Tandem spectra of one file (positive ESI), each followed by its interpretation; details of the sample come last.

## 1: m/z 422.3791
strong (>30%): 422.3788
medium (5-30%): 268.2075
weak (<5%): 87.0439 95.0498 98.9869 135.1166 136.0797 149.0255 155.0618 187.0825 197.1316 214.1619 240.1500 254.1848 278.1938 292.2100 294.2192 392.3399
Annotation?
Fragments with one fitting formula: 135.1166 C10H15+, 95.0498 C6H7O+, 87.0439 C4H7O2+. Formula: undetermined. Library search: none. Observed at 712 s.

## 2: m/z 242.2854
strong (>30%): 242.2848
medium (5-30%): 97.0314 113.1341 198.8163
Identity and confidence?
Tentative composition C16H36N+. Observed at 710 s.

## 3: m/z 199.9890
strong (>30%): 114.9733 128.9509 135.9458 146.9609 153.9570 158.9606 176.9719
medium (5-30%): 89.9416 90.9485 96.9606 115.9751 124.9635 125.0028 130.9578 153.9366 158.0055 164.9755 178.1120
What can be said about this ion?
Reads as inorganic or metal-containing ion. Observed at 775 s.

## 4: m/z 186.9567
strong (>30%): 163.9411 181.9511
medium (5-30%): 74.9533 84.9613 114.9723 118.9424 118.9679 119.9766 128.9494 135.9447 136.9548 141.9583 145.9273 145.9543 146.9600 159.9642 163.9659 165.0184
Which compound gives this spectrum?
Reads as inorganic or metal-containing ion. Observed at 772 s.

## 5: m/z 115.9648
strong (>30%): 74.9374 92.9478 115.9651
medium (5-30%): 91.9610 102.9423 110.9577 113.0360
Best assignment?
Reads as inorganic or metal-containing ion. Observed at 767 s.

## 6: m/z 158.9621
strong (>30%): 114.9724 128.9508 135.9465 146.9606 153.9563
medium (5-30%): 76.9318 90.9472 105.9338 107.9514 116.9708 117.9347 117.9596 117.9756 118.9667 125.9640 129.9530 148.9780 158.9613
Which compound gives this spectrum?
Reads as inorganic or metal-containing ion. Observed at 774 s.

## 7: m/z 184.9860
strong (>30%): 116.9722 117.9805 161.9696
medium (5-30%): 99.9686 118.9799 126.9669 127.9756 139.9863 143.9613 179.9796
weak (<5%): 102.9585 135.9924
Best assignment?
Reads as inorganic or metal-containing ion. Observed at 765 s.

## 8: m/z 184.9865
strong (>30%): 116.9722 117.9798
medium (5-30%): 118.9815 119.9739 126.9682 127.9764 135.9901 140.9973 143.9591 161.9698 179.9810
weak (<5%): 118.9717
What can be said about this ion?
Reads as inorganic or metal-containing ion. Observed at 767 s.

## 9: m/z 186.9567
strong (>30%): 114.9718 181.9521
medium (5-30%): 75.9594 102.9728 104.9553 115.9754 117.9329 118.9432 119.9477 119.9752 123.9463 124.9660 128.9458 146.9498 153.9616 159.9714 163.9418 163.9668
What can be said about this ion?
Reads as inorganic or metal-containing ion. Observed at 771 s.

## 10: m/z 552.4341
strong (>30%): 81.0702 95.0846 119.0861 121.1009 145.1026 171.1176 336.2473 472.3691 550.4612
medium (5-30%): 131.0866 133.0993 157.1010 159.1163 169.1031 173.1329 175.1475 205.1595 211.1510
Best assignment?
Fragments with one fitting formula: 173.1329 C13H17+, 171.1176 C13H15+, 157.1010 C12H13+, 145.1026 C11H13+, 131.0866 C10H11+, 121.1009 C9H13+, 119.0861 C9H11+, 81.0702 C6H9+. Formula: undetermined. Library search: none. Observed at 711 s.

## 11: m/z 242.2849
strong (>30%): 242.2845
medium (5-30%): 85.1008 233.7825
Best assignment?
Ion formula C16H36N+; adduct and structure open. Class: Organonitrogen compounds. A better scan would help confirm this. Observed at 729 s.
Peaks:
  85.1008 C6H13+ (C10H23N lost)
  242.2845 precursor

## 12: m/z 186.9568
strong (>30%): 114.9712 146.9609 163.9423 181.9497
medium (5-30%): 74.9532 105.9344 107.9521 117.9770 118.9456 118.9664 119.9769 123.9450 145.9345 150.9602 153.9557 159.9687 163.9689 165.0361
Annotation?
Reads as inorganic or metal-containing ion. Observed at 774 s.

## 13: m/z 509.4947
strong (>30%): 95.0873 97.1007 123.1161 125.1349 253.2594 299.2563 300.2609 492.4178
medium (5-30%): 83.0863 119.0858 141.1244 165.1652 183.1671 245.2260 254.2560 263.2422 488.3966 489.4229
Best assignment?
Fragments with one fitting formula: 165.1652 C12H21+, 119.0858 C9H11+, 97.1007 C7H13+, 83.0863 C6H11+. Formula: undetermined. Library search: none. Observed at 709 s.

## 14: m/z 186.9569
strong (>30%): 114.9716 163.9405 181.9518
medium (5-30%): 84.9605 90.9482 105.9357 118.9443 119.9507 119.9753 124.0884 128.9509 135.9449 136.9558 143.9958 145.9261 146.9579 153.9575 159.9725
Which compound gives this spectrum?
Reads as inorganic or metal-containing ion. Observed at 775 s.

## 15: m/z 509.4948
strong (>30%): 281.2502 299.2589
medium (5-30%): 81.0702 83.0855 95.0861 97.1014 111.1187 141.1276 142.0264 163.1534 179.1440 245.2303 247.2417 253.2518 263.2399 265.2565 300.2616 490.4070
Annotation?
Fragments with one fitting formula: 97.1014 C7H13+, 95.0861 C7H11+, 83.0855 C6H11+, 81.0702 C6H9+. Formula: undetermined. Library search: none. Observed at 710 s.

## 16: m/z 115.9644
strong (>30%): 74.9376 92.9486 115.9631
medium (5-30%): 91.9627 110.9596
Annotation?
Reads as inorganic or metal-containing ion. Observed at 766 s.

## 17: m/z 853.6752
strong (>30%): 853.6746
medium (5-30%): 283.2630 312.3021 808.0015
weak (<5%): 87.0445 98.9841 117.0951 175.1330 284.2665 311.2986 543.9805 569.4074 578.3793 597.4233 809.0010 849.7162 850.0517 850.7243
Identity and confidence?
Ion formula C48H94NaO10+; adduct and structure open. Another ion of the same compound would help confirm this. Observed at 717 s.

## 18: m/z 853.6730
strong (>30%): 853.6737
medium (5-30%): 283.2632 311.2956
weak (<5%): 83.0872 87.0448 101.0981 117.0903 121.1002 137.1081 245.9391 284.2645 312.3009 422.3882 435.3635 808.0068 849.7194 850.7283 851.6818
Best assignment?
Ion formula C48H94NaO10+; adduct and structure open. Another ion of the same compound would help confirm this. Observed at 717 s.

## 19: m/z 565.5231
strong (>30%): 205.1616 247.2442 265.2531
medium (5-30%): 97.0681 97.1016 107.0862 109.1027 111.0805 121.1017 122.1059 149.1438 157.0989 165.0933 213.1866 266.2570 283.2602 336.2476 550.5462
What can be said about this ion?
Tentative composition C36H69O4+. A better scan would help confirm this. Observed at 710 s.
Peaks:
  97.1016 C7H13+
  107.0862 C8H11+
  111.0805 C7H11O+
  121.1017 C9H13+
  213.1866 C13H25O2+
  247.2442 C18H31+
  265.2531 C18H33O+

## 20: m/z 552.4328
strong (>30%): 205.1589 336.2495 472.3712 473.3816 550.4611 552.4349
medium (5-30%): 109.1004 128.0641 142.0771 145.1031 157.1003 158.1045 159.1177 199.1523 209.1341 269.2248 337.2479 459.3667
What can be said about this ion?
Fragments with one fitting formula: 159.1177 C12H15+. Formula: undetermined. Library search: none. Observed at 710 s.

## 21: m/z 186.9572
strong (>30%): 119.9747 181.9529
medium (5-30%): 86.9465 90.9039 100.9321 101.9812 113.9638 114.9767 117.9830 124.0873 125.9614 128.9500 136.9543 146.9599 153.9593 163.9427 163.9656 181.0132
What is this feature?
Reads as inorganic or metal-containing ion. Observed at 770 s.

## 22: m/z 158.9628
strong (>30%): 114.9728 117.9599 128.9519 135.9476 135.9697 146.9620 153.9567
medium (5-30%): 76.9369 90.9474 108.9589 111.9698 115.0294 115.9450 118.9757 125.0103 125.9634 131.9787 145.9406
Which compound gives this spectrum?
Reads as inorganic or metal-containing ion. Observed at 767 s.

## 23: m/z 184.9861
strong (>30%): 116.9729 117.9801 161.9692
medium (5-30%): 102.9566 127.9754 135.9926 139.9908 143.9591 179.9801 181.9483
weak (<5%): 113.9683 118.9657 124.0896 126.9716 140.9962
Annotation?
Reads as inorganic or metal-containing ion. Observed at 764 s.

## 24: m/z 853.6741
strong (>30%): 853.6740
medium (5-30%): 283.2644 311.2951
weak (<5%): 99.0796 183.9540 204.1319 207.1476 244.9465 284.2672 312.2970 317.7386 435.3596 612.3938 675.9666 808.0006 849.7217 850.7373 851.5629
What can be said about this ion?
Ion formula C48H94NaO10+; adduct and structure open. Another ion of the same compound would help confirm this. Observed at 718 s.

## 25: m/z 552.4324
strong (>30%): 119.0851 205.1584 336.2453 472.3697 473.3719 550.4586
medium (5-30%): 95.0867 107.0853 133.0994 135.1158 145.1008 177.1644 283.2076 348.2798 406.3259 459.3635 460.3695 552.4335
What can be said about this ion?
Fragments with one fitting formula: 145.1008 C11H13+, 119.0851 C9H11+, 107.0853 C8H11+, 95.0867 C7H11+. Formula: undetermined. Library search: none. Observed at 712 s.

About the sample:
Sample origin: Homo sapiens
MS platform: maXis
Material: feces (swab extract)
Method: RP C18 LC-MS/MS positive, maXis qTOF
Extract: 90% ethanol
Data set: AMG 500 antibiotics 09222016
Keywords: Fecal, American Gut, antibiotic
